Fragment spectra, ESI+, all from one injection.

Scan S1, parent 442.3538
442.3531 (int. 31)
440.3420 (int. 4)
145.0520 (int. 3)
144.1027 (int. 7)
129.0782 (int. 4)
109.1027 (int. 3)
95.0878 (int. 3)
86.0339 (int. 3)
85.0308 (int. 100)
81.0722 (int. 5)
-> Best ion formula, uncertain: C25H48NO5+. This scan alone may not settle the call. Much of the strong signal is not assigned to this ion. Elutes at 3.3 min.

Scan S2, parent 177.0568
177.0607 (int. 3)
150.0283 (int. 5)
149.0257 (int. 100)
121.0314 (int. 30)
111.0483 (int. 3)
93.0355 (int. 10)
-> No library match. Ranked ion formulas (unconfirmed): C7H13O3S+ (64% of fragment height). The first would be C7H12O3S as [M+H]+. If C7H13O3S+: main product ions: 149.0257 C5H9O3S+, 121.0314 C4H9O2S+, 93.0355 C3H9OS+. Precursor loses C2H4 to 149.0257. Elutes at 3.1 min.

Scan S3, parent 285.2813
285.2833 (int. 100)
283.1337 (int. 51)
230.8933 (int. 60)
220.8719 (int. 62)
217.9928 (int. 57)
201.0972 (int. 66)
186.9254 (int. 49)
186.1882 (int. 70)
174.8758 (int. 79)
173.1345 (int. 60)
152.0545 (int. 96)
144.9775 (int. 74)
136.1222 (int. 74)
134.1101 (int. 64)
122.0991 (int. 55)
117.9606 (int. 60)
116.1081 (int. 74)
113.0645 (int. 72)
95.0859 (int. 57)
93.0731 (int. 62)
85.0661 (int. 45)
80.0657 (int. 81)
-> Best ion formula, uncertain: C18H37O2+. This scan alone may not settle the call. Elutes at 4.5 min.

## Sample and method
Species: Mus musculus
Instrument: maXis
Run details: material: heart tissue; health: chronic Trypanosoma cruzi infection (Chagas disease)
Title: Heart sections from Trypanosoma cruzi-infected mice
